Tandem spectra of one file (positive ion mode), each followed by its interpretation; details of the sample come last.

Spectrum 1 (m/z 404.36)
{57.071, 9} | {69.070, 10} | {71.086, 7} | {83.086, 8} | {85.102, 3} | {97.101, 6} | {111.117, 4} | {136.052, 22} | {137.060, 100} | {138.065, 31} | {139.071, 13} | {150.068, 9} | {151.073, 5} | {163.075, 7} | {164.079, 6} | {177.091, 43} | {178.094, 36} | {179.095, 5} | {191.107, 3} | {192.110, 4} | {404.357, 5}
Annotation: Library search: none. No formula scored well. Low-mass fragments fit 97.101 C7H13+, 83.086 C6H11+, 71.086 C5H11+, 69.070 C5H9+, 57.071 C4H9+. Retention 548 s.

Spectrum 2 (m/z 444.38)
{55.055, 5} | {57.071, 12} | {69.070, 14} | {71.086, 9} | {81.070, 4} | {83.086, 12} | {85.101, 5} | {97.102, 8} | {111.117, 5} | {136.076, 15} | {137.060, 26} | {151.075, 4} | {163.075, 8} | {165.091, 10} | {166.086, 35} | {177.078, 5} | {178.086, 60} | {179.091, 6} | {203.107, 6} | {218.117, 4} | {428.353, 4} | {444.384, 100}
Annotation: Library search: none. No formula scored well. Low-mass fragments fit 111.117 C8H15+, 97.102 C7H13+, 85.101 C6H13+, 83.086 C6H11+, 81.070 C6H9+, 71.086 C5H11+, 69.070 C5H9+, 57.071 C4H9+, 55.055 C4H7+. Retention 547 s.

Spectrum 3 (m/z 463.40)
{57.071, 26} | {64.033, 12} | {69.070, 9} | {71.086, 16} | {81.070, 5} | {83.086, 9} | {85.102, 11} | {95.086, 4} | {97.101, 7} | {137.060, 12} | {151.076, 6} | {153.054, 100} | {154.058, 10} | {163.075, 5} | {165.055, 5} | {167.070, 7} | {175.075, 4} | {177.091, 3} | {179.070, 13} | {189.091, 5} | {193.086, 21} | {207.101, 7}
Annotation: Ion formula probably C29H52NO3+. The selected precursor is its M+1 isotope peak. Confidence 0.54. Retention 548 s.

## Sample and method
Species: Euphorbiaceae
MS platform: Q-Exactive Plus
Study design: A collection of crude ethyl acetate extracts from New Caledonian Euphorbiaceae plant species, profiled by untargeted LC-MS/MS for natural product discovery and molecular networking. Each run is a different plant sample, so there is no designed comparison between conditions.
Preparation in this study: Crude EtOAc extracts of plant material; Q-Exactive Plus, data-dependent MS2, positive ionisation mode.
Method: Q-Exactive Plus, ddMS2, positive mode
Extract: ethyl acetate
Setting: New Caledonia
Material: plant crude extract
Data set: New Caledonian Euphorbiaceae part1
